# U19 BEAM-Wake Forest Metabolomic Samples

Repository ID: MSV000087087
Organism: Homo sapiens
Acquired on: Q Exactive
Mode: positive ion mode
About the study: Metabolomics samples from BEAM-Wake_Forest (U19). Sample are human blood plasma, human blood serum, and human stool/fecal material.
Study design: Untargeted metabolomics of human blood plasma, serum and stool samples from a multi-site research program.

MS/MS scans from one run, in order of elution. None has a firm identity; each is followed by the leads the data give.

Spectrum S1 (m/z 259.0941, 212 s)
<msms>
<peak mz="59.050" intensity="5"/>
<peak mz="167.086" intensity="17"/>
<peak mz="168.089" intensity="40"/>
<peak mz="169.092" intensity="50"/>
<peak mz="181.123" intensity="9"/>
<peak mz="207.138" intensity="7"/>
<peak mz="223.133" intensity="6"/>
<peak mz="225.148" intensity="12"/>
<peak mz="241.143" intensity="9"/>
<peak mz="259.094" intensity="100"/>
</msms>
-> Ion formula probably C13H16NaO4+.

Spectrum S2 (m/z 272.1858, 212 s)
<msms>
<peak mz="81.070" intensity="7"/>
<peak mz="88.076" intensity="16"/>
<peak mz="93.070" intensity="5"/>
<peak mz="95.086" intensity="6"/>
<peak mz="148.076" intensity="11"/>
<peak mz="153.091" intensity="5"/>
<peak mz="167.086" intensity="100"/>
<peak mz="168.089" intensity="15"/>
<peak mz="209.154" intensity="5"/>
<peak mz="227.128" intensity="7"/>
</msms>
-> Ion formula probably C14H26NO4+. Much of the strong signal is not assigned to this ion.

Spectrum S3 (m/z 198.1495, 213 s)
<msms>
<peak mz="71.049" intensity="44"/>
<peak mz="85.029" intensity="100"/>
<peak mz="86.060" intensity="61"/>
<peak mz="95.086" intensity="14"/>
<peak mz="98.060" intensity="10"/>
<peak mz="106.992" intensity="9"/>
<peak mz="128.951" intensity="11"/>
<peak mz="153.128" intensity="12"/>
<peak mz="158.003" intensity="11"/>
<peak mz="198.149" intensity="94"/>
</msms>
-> Ion formula probably C11H20NO2+. (p = 0.81).
Peaks:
- m/z 198.149 C11H20NO2+ (precursor)
- m/z 153.128 C10H17O+ loss of CH3NO
- m/z 98.060 C5H8NO+
- m/z 95.086 C7H11+
- m/z 86.060 C4H8NO+
- m/z 85.029 C4H5O2+
- m/z 71.049 C4H7O+

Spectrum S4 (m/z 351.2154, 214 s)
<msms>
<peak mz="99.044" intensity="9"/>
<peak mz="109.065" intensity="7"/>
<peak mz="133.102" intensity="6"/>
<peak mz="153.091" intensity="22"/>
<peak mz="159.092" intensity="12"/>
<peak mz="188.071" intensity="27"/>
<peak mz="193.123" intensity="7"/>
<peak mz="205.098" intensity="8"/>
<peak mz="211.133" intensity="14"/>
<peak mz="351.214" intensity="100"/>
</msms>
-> Fragments with one fitting formula: 159.092 C10H11N2+, 133.102 C10H13+, 109.065 C7H9O+, 99.044 C5H7O2+. Tentative formulas, best first: C16H27N6O3+ (score 0.32, explains 96%).

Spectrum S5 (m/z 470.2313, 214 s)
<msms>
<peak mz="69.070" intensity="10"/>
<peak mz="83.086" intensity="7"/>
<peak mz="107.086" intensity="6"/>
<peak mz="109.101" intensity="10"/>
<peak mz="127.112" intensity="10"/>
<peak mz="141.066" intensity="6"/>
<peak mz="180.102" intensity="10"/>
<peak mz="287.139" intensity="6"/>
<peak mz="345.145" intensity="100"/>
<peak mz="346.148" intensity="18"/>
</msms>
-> Fragments with one fitting formula: 141.066 C6H9N2O2+, 127.112 C8H15O+, 109.101 C8H13+, 107.086 C8H11+, 83.086 C6H11+, 69.070 C5H9+.

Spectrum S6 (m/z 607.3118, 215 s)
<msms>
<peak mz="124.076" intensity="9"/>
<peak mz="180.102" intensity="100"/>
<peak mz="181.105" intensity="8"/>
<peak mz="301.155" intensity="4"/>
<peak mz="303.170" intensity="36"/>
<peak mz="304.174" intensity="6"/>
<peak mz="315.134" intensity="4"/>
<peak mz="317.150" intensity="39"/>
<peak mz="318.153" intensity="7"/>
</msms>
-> Ion formula probably C33H43N4O7+. Class: Tetrapyrroles and derivatives. (p = 0.89).
Peaks:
- m/z 317.150 C17H21N2O4+
- m/z 315.134 C17H19N2O4+
- m/z 303.170 C17H23N2O3+
- m/z 301.155 C17H21N2O3+
- m/z 180.102 C10H14NO2+
- m/z 124.076 C7H10NO+

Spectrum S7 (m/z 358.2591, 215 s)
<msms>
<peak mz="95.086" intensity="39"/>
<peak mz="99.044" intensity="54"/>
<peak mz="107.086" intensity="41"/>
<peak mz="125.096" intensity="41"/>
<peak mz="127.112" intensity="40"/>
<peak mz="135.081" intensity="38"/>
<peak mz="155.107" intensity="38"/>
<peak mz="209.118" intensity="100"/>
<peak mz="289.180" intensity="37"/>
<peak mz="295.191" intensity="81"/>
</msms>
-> Likely formula C19H32O5 ([M+NH4]+, ion C19H36NO5+). (p = 0.77).
Peaks:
- m/z 295.191 C17H27O4+ loss of C2H9NO
- m/z 155.107 C9H15O2+
- m/z 135.081 C9H11O+
- m/z 127.112 C8H15O+
- m/z 125.096 C8H13O+
- m/z 107.086 C8H11+
- m/z 99.044 C5H7O2+
- m/z 95.086 C7H11+

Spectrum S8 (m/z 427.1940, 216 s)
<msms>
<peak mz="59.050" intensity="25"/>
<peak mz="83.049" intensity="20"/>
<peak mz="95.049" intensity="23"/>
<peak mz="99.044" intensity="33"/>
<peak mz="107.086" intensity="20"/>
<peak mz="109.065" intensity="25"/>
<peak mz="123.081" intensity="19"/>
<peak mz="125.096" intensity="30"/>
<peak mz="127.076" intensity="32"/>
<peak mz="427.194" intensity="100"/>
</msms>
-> Likely formula C19H32O9 ([M+Na]+, ion C19H32NaO9+). This scan alone may not settle the call. (p = 0.76).
Peaks:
- m/z 427.194 C19H32NaO9+ (precursor)
- m/z 127.076 C7H11O2+
- m/z 125.096 C8H13O+
- m/z 123.081 C8H11O+
- m/z 109.065 C7H9O+
- m/z 107.086 C8H11+
- m/z 99.044 C5H7O2+
- m/z 95.049 C6H7O+
- m/z 83.049 C5H7O+
- m/z 59.050 C3H7O+

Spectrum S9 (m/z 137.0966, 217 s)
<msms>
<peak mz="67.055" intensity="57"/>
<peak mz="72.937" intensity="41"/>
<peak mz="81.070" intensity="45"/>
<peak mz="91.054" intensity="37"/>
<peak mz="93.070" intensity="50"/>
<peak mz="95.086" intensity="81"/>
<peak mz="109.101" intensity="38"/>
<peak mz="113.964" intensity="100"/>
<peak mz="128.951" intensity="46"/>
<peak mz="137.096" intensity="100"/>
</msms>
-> The ion is C9H13O+. (p = 1.00).
Peaks:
- m/z 137.096 C9H13O+ (precursor)
- m/z 109.101 C8H13+ loss of CO
- m/z 95.086 C7H11+ loss of C2H2O
- m/z 93.070 C7H9+ loss of C2H4O
- m/z 91.054 C7H7+ loss of C2H6O
- m/z 81.070 C6H9+ loss of C3H4O
- m/z 67.055 C5H7+ loss of C4H6O

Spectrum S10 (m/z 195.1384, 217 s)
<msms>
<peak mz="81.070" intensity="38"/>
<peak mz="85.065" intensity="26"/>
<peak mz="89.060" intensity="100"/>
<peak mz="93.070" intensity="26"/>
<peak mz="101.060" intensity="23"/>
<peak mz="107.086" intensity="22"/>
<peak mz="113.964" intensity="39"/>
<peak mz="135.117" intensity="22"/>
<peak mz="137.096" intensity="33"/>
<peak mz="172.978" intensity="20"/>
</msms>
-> Mass differences fit C2H4O2 to 135.117. Fragments with one fitting formula: 137.096 C9H13O+, 135.117 C10H15+, 107.086 C8H11+, 101.060 C5H9O2+, 93.070 C7H9+, 89.060 C4H9O2+, 85.065 C5H9O+, 81.070 C6H9+.

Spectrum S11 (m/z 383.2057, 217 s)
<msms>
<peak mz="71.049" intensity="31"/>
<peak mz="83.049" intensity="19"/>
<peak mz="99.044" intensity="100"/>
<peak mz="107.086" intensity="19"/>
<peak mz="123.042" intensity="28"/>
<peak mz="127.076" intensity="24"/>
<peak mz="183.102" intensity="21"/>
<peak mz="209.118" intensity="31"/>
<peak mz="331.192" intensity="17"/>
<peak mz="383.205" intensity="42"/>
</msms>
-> Ion formula probably C18H32NaO7+. This ion alone may not settle the call. (p = 0.62).
Peaks:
- m/z 383.205 C18H32NaO7+ (precursor)
- m/z 209.118 C12H17O3+
- m/z 183.102 C10H15O3+
- m/z 127.076 C7H11O2+
- m/z 123.042 C5H8NaO2+
- m/z 107.086 C8H11+
- m/z 99.044 C5H7O2+
- m/z 83.049 C5H7O+
- m/z 71.049 C4H7O+

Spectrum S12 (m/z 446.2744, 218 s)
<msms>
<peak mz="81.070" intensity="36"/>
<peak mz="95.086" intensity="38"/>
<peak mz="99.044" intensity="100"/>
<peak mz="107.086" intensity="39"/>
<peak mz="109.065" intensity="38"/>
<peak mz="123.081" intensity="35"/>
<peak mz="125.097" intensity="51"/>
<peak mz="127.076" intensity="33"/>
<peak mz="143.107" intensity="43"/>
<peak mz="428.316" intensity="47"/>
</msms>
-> Likely formula C22H36O8 ([M+NH4]+, ion C22H40NO8+). (p = 0.89).
Possible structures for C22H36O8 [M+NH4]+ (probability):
- CC1(C)OCC(C2OC(C)(C)OC2C=CC2OC(C)(C)OC2C2COC(C)(C)O2)O1 0.11
- CCOC(=O)CC1OC2CC3OC4COC(C)(C)OC4CCC3OC2(C)CC1(C)O 0.03
- none of these 0.86
Peaks:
- m/z 143.107 C8H15O2+
- m/z 127.076 C7H11O2+
- m/z 125.097 C8H13O+
- m/z 123.081 C8H11O+
- m/z 109.065 C7H9O+
- m/z 107.086 C8H11+
- m/z 99.044 C5H7O2+
- m/z 95.086 C7H11+
- m/z 81.070 C6H9+

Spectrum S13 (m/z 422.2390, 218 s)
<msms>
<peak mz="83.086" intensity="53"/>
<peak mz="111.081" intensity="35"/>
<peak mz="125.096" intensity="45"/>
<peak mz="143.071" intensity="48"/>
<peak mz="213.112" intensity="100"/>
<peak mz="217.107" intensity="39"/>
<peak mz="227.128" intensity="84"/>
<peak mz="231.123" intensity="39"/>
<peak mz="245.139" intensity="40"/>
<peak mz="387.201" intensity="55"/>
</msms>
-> Ion formula probably C19H36NO9+.
Peaks:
- m/z 387.201 C19H31O8+ loss of H2O + NH3
- m/z 245.139 C12H21O5+
- m/z 231.123 C11H19O5+
- m/z 227.128 C12H19O4+
- m/z 217.107 C10H17O5+
- m/z 213.112 C11H17O4+
- m/z 143.071 C7H11O3+
- m/z 125.096 C8H13O+
- m/z 111.081 C7H11O+
- m/z 83.086 C6H11+

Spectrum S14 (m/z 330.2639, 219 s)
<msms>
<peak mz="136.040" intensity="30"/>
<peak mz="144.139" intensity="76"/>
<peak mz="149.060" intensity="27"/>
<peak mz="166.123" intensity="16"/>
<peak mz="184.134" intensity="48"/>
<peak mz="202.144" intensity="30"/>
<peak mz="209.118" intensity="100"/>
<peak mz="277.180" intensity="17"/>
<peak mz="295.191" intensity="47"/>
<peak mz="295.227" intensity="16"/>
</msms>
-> Likely formula C18H35NO4 ([M+H]+, ion C18H36NO4+). (p = 0.74).
Peaks:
- m/z 295.227 C18H31O3+ loss of H2O + NH3
- m/z 202.144 C10H20NO3+
- m/z 184.134 C10H18NO2+
- m/z 166.123 C10H16NO+
- m/z 149.060 C9H9O2+
- m/z 144.139 C8H18NO+

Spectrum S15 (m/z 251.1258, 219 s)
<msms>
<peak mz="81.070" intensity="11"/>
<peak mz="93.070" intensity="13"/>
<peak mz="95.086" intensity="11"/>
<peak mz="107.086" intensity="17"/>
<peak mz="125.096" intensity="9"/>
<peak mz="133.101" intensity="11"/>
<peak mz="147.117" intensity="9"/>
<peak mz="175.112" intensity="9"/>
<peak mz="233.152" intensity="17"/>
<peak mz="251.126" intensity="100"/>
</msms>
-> Ion formula probably C12H20NaO4+. (p = 0.59).
Peaks:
- m/z 251.126 C12H20NaO4+ (precursor)
- m/z 175.112 C12H15O+ loss of H5NaO3
- m/z 147.117 C11H15+
- m/z 133.101 C10H13+
- m/z 125.096 C8H13O+
- m/z 107.086 C8H11+
- m/z 95.086 C7H11+
- m/z 93.070 C7H9+
- m/z 81.070 C6H9+
